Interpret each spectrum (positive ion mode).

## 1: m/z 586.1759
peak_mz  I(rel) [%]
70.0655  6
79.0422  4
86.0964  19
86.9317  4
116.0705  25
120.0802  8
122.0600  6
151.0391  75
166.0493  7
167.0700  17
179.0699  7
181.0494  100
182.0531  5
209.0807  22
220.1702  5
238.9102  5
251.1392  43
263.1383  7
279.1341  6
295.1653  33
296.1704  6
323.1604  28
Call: Best ion formula, uncertain: C25H32NO15+. Estimated probability 0.75. It comes off at 180 s.
Peak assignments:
  151.0391: C8H7O3+
  166.0493: C8H8NO3+
  167.0700: C9H11O3+
  179.0699: C10H11O3+
  181.0494: C9H9O4+
  209.0807: C11H13O4+
  220.1702: C14H22NO+

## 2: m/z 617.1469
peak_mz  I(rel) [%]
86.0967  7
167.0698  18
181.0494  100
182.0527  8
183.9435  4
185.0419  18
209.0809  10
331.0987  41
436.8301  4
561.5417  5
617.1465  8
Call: Tentatively Kaempferol-7-O-neohesperidoside, CC1OC(OC2C(Oc3c(-c4ccc(O)cc4)oc4cc(O)cc(O)c4c3=O)OC(CO)C(O)C2O)C(O)C(O)C1O or a related isomer (C27H30O15, [M+Na]+). Likely class: Flavonoids. Estimated probability 0.64. It comes off at 182 s.
Chance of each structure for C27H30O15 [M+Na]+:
  kaempferol-3-O-rutinoside, CC1OC(OCC2OC(Oc3c(-c4ccc(O)cc4)oc4cc(O)cc(O)c4c3=O)C(O)C(O)C2O)C(O)C(O)C1O 24%
  Kaempferol-7-O-neohesperidoside, CC1OC(OC2C(Oc3c(-c4ccc(O)cc4)oc4cc(O)cc(O)c4c3=O)OC(CO)C(O)C2O)C(O)C(O)C1O 12%
  Veronicastroside, CC1OC(OC2C(Oc3cc(O)c4c(=O)cc(-c5ccc(O)c(O)c5)oc4c3)OC(CO)C(O)C2O)C(O)C(O)C1O 6%
  Cyanidin 3-O-rutinoside, CC1OC(OCC2OC(Oc3cc4c(O)cc(=O)cc-4oc3-c3ccc(O)c(O)c3)C(O)C(O)C2O)C(O)C(O)C1O 4%
  none of these 54%
Peak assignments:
  167.0698: C9H11O3+
  181.0494: C9H9O4+
  185.0419: C6H10NaO5+
  209.0809: C11H13O4+
  331.0987: C12H20NaO9+
  617.1465: C27H30NaO15+ (precursor)

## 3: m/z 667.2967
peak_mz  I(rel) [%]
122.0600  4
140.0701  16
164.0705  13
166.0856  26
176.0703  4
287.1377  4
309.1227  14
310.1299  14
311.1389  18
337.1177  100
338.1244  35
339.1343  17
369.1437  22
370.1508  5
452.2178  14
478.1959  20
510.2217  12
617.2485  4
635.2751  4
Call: Best ion formula, uncertain: C34H43N4O10+. Estimated probability 0.72. It comes off at 191 s.
Peak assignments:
  122.0600: C7H8NO+
  140.0701: C7H10NO2+
  164.0705: C9H10NO2+
  166.0856: C9H12NO2+
  176.0703: C10H10NO2+
  309.1227: C18H17N2O3+
  310.1299: C18H18N2O3+•
  311.1389: C18H19N2O3+
  337.1177: C19H17N2O4+
  339.1343: C19H19N2O4+
  369.1437: C20H21N2O5+
  452.2178: C25H30N3O5+
  478.1959: C26H28N3O6+
  510.2217: C27H32N3O7+

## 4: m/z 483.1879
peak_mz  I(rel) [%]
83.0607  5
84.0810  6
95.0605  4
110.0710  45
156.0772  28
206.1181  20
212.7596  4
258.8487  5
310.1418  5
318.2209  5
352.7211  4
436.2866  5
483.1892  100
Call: Small ions: 156.0772 C6H10N3O2+, 110.0710 C5H8N3+, 95.0605 C5H7N2+, 84.0810 C5H10N+, 83.0607 C4H7N2+. Tentative formulas, best first: C25H31N4O2S2+ 0.19. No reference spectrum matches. It comes off at 203 s.

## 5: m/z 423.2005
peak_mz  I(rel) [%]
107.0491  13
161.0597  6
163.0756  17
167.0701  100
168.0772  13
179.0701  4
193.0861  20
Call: [M+H]+ of C22H30O8; best candidate, uncertain: 5,5'-Dimethoxysecoisolariciresinol, COc1cc(CC(CO)C(CO)Cc2cc(OC)c(O)c(OC)c2)cc(OC)c1O. Likely class: Dibenzylbutane lignans. Estimated probability 0.53. It comes off at 196 s.
Chance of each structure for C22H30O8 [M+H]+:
  5,5'-Dimethoxysecoisolariciresinol, COc1cc(CC(CO)C(CO)Cc2cc(OC)c(O)c(OC)c2)cc(OC)c1O 53%
  COc1cc(CC(O)C(O)CC(O)CCc2cc(OC)c(O)c(OC)c2)ccc1O 4%
  none of these 43%
Peak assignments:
  107.0491: C7H7O+
  161.0597: C10H9O2+
  163.0756: C10H11O2+
  167.0701: C9H11O3+
  168.0772: C9H12O3+•
  179.0701: C10H11O3+
  193.0861: C11H13O3+

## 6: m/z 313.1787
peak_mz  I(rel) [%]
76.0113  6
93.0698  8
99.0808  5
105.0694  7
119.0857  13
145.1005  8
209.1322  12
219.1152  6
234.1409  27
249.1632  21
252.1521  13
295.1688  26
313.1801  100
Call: Best ion formula, uncertain: C20H25O3+. Estimated probability 0.65. It comes off at 203 s.
Chance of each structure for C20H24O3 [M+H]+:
  6beta-Spiro[androsta-1,4-diene-6,2'-oxiran]-3,17-dione, CC12C=CC(=O)C=C1C1(CO1)CC1C2CCC2(C)C(=O)CCC12 12%
  none of these 88%
Peak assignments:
  93.0698: C7H9+
  99.0808: C6H11O+
  105.0694: C8H9+
  119.0857: C9H11+
  145.1005: C11H13+
  209.1322: C16H17+
  234.1409: C18H18+•
  249.1632: C19H21+ (CH2O2 + H2O lost)
  295.1688: C20H23O2+ (H2O lost)
  313.1801: C20H25O3+ (precursor)

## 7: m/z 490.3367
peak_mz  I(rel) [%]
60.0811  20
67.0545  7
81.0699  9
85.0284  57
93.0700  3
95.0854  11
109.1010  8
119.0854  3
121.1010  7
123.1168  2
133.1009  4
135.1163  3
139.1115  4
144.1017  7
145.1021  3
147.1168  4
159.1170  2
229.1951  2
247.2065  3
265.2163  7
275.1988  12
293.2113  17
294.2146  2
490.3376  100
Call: A weak lead: CAR 18:1;O4, C25H47NO8, [M+H]+. Estimated probability 0.87. It comes off at 227 s.
Peak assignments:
  60.0811: C3H10N+
  67.0545: C5H7+
  81.0699: C6H9+
  85.0284: C4H5O2+
  93.0700: C7H9+
  95.0854: C7H11+
  109.1010: C8H13+
  119.0854: C9H11+
  121.1010: C9H13+
  123.1168: C9H15+
  133.1009: C10H13+
  135.1163: C10H15+
  139.1115: C9H15O+
  144.1017: C7H14NO2+
  145.1021: C11H13+
  147.1168: C11H15+
  159.1170: C12H15+
  229.1951: C17H25+
  265.2163: C17H29O2+
  490.3376: C25H48NO8+ (precursor)

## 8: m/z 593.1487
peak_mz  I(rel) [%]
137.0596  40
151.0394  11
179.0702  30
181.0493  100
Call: Best ion formula, uncertain: C27H29O15+. Estimated probability 0.53. It comes off at 204 s.
Peak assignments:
  137.0596: C8H9O2+
  151.0394: C8H7O3+
  179.0702: C10H11O3+
  181.0493: C9H9O4+

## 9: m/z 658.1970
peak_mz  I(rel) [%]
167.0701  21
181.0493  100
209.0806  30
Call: Best ion formula, uncertain: C28H36NO17+. Estimated probability 0.74. It comes off at 200 s.
Peak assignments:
  167.0701: C9H11O3+
  181.0493: C9H9O4+
  209.0806: C11H13O4+

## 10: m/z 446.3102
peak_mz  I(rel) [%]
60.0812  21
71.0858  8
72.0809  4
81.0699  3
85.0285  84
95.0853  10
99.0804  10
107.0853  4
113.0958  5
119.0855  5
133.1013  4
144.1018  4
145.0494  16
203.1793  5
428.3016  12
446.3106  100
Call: Probably CAR 16:1;O3, C23H43NO7, as [M+H]+. Estimated probability 0.85. It comes off at 221 s.
Peak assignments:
  60.0812: C3H10N+
  71.0858: C5H11+
  72.0809: C4H10N+
  81.0699: C6H9+
  85.0285: C4H5O2+
  95.0853: C7H11+
  99.0804: C6H11O+
  107.0853: C8H11+
  113.0958: C7H13O+
  119.0855: C9H11+
  133.1013: C10H13+
  144.1018: C7H14NO2+
  145.0494: C6H9O4+
  203.1793: C15H23+
  428.3016: C23H42NO6+ (H2O lost)
  446.3106: C23H44NO7+ (precursor)

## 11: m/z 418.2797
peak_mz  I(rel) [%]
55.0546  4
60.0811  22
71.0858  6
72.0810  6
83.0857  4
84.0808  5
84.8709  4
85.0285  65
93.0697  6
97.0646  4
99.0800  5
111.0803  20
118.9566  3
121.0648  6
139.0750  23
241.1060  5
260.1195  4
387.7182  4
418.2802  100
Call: A weak lead: CAR 14:1;O3, C21H39NO7, [M+H]+. Estimated probability 0.74. It comes off at 179 s.
Peak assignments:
  55.0546: C4H7+
  60.0811: C3H10N+
  71.0858: C5H11+
  72.0810: C4H10N+
  83.0857: C6H11+
  84.0808: C5H10N+
  85.0285: C4H5O2+
  93.0697: C7H9+
  97.0646: C6H9O+
  99.0800: C6H11O+
  111.0803: C7H11O+
  121.0648: C8H9O+
  139.0750: C8H11O2+
  418.2802: C21H40NO7+ (precursor)

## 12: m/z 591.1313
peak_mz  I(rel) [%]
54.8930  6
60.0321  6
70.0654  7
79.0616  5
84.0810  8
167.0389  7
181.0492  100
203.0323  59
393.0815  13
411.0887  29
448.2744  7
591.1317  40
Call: Likely formula C25H28O15 ([M+Na]+, ion C25H28NaO15+). Estimated probability 0.72. It comes off at 179 s.
Chance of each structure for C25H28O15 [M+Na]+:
  Tarenninoside A, COc1cc(C(=O)OCC2OC(OC3OC=C(C(=O)O)C4CC=C(C(=O)O)C34)C(O)C(O)C2O)cc(OC)c1O 43%
  none of these 57%
Peak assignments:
  181.0492: C9H9O4+
  203.0323: C9H8NaO4+
  393.0815: C18H17O10+
  411.0887: C16H20NaO11+
  591.1317: C25H28NaO15+ (precursor)

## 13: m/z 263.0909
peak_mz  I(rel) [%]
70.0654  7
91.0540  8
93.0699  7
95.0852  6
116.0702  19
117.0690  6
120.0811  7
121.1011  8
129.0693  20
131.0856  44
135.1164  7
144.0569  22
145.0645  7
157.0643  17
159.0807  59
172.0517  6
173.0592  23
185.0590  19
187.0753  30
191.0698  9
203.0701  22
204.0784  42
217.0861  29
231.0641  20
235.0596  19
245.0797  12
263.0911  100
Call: Neutral losses: C2H4 to 235.0596, CH4O to 231.0641, CH2O2 to 217.0861, C2H4O2 to 203.0701. Small ions: 157.0643 C11H9O+, 131.0856 C10H11+, 129.0693 C10H9+, 121.1011 C9H13+, 120.0811 C8H10N+, 116.0702 C5H10NO2+, 95.0852 C7H11+, 93.0699 C7H9+, 91.0540 C7H7+, 70.0654 C4H8N+. Formula: undetermined. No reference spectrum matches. It comes off at 215 s.

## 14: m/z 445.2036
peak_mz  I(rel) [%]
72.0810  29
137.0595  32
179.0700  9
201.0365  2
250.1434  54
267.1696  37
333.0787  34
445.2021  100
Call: Ion formula C19H34NaO10+; adduct and structure open. A better scan would help confirm this. It comes off at 209 s.

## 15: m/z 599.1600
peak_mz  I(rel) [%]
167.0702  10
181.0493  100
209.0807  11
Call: Best ion formula, uncertain: C26H31O16+. Estimated probability 0.53. It comes off at 179 s.
Peak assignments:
  167.0702: C9H11O3+
  181.0493: C9H9O4+
  209.0807: C11H13O4+

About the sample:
Species: Mus musculus
MS platform: Q Exactive
Study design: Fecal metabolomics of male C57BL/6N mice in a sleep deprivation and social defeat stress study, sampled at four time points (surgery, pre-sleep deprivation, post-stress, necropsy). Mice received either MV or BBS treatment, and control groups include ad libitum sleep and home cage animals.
Sample metadata: sleep: ad libitum; latitude and longitude as deposited: 42.06 N, 87.67 W; treatment: MV; method: C18 reverse phase, positive mode, Q Exactive; strain: C57BL/6N; time: pre sleep deprivation; extract: methanol-water (1:1); material: stool
Study: ONR Primary - Stool
Tags: sleep, GNPS, ONR, Stool, Metabolomics
Repository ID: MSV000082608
